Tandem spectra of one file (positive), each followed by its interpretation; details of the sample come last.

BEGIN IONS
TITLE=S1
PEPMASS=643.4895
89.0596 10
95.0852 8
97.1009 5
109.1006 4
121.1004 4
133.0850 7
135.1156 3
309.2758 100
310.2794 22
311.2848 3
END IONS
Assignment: Tentative formulas, best first: C40H67O6+ (79% of fragment height). The first would be C40H66O6 as [M+H]+. Assuming C40H67O6+: fragments: 309.2758 C20H37O2+, 121.1004 C9H13+, 97.1009 C7H13+, 95.0852 C7H11+. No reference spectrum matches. tR 1230 s.

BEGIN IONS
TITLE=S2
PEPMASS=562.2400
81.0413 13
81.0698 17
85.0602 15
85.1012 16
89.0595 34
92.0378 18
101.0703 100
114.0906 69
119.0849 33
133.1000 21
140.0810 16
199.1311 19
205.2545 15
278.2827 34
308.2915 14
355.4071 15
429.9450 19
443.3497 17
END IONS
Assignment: Low-mass fragments fit 140.0810 C6H10N3O+, 133.1000 C10H13+, 119.0849 C9H11+, 114.0906 C6H12NO+, 101.0703 C4H9N2O+, 89.0595 C4H9O2+, 85.1012 C6H13+, 81.0698 C6H9+. Often a marker: 89.0595 (polyethylene glycol unit); isomers are possible. No confident formula. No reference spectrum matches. tR 1205 s.

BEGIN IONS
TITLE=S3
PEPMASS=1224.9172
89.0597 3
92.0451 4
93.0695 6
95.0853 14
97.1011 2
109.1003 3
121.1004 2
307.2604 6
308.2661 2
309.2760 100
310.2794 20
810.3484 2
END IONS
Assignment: Low-mass fragments fit 95.0853 C7H11+, 93.0695 C7H9+. No confident formula. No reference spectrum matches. tR 1222 s.

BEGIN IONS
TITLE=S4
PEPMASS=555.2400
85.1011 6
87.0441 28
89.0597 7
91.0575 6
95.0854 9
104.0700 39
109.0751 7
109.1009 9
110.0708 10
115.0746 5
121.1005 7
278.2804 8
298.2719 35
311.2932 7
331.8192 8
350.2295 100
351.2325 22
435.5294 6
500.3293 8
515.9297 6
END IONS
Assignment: Low-mass fragments fit 121.1005 C9H13+, 115.0746 C6H11O2+, 110.0708 C5H8N3+, 109.1009 C8H13+, 109.0751 C6H9N2+, 104.0700 C4H10NO2+, 95.0854 C7H11+, 89.0597 C4H9O2+, 87.0441 C4H7O2+, 85.1011 C6H13+. No confident formula. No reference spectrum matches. tR 1201 s.

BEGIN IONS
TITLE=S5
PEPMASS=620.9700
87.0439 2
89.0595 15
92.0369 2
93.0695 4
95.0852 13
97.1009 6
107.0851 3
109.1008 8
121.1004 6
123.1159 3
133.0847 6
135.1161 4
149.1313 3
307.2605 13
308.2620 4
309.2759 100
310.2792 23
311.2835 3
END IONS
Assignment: Low-mass fragments fit 121.1004 C9H13+, 109.1008 C8H13+, 97.1009 C7H13+, 95.0852 C7H11+, 89.0595 C4H9O2+. Often a marker: 89.0595 (polyethylene glycol unit); isomers are possible. No confident formula. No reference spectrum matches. tR 1226 s.

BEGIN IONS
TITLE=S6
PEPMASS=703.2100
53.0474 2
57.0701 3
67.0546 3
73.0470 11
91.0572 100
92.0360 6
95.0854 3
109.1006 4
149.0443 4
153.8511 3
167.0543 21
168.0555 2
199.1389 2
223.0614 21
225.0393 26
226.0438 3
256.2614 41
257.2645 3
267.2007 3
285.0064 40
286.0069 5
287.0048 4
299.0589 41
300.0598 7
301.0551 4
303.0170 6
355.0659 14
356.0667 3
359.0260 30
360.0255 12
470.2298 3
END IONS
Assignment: Likely siloxane background ion. tR 1215 s.

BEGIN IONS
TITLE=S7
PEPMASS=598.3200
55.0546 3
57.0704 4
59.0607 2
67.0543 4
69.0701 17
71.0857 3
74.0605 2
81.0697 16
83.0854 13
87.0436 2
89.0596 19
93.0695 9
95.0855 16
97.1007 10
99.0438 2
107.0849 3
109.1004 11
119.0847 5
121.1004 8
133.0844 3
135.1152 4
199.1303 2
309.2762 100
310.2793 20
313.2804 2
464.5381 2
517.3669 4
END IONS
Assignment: Low-mass fragments fit 121.1004 C9H13+, 109.1004 C8H13+, 97.1007 C7H13+, 95.0855 C7H11+, 93.0695 C7H9+, 89.0596 C4H9O2+, 83.0854 C6H11+, 81.0697 C6H9+, 69.0701 C5H9+. Often a marker: 89.0596 (polyethylene glycol unit); isomers are possible. Tentative formulas, best first: C30H48NO11+ (84% of fragment height); C27H52NO11S+ (84% of fragment height). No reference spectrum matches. tR 1222 s.

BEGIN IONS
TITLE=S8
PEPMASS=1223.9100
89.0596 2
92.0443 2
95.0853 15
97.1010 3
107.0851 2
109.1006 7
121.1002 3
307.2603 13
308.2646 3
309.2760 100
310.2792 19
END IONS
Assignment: Low-mass fragments fit 109.1006 C8H13+, 95.0853 C7H11+. No confident formula. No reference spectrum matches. tR 1249 s.

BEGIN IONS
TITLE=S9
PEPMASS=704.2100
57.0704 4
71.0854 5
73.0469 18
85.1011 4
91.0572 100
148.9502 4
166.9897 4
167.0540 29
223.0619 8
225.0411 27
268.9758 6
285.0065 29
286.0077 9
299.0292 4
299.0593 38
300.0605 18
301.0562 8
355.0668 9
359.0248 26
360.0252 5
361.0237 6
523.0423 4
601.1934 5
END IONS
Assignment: Likely siloxane background ion. tR 1204 s.

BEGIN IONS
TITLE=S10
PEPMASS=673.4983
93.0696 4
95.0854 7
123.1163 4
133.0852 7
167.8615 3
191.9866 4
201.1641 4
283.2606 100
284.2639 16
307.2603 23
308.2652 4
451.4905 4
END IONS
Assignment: Low-mass fragments fit 133.0852 C6H13O3+, 95.0854 C7H11+. No confident formula. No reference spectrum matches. tR 1219 s.

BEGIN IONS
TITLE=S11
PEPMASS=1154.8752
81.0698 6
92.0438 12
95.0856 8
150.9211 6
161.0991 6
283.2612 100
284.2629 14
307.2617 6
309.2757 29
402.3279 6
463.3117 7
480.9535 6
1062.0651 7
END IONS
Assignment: Low-mass fragments fit 95.0856 C7H11+, 81.0698 C6H9+. No confident formula. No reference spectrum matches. tR 1212 s.

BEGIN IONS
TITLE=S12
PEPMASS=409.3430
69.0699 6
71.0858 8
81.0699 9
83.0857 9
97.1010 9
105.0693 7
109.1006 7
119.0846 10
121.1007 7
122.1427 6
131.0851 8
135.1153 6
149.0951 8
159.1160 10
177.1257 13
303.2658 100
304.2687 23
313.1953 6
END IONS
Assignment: Tentative formulas, best first: C29H45O+ (80% of fragment height). Assuming C29H45O+: assigned ions: 303.2658 C21H35O+, 177.1257 C12H17O+, 159.1160 C12H15+, 149.0951 C10H13O+, 135.1153 C10H15+, 131.0851 C10H11+, 121.1007 C9H13+, 119.0846 C9H11+, 109.1006 C8H13+, 105.0693 C8H9+, 97.1010 C7H13+, 83.0857 C6H11+, 81.0699 C6H9+, 71.0858 C5H11+, 69.0699 C5H9+. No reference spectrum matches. tR 1208 s.

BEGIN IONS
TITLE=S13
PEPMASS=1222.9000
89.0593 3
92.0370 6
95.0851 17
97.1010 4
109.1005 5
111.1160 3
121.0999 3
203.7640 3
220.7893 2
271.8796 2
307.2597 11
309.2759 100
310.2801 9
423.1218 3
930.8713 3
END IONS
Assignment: Likely formula C33H62O9 ([2M+NH4]+, ion C66H128NO18+). This ion alone may not settle the call. tR 1238 s.
Peak formulas, by exact mass: 309.2759: C20H37O2+; 109.1005: C8H13+; 95.0851: C7H11+

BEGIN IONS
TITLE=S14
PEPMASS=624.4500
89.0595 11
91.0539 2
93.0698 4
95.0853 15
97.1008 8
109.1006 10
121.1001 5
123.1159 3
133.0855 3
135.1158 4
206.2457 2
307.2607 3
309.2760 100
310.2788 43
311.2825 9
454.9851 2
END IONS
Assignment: Low-mass fragments fit 109.1006 C8H13+, 97.1008 C7H13+, 95.0853 C7H11+, 89.0595 C4H9O2+. No confident formula. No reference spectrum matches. tR 1252 s.

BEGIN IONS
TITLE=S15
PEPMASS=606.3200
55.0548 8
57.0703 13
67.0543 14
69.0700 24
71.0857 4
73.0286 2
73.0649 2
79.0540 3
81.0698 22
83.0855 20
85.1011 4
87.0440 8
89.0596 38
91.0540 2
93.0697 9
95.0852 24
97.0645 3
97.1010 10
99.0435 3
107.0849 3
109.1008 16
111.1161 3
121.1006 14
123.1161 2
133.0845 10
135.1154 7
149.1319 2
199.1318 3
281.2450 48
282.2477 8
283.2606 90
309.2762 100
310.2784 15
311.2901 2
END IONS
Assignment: Low-mass fragments fit 135.1154 C10H15+, 121.1006 C9H13+, 109.1008 C8H13+, 97.1010 C7H13+, 95.0852 C7H11+, 93.0697 C7H9+, 89.0596 C4H9O2+, 87.0440 C4H7O2+, 83.0855 C6H11+, 81.0698 C6H9+, 69.0700 C5H9+, 67.0543 C5H7+, 57.0703 C4H9+. Often a marker: 89.0596 (polyethylene glycol unit); isomers are possible. Tentative formulas, best first: C30H49NNaO10+ (89% of fragment height). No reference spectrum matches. tR 1228 s.

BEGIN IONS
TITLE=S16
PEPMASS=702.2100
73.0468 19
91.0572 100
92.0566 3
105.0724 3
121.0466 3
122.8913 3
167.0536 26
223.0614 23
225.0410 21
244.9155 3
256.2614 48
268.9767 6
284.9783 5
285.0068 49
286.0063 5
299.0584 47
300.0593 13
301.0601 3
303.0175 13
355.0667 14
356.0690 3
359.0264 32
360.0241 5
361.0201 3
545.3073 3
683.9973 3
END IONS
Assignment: Likely siloxane background ion. tR 1215 s.

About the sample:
Sample origin: Theonella swinhoei
Acquired on: Q Exactive
Run details: strain: yellow chemotype
Dataset: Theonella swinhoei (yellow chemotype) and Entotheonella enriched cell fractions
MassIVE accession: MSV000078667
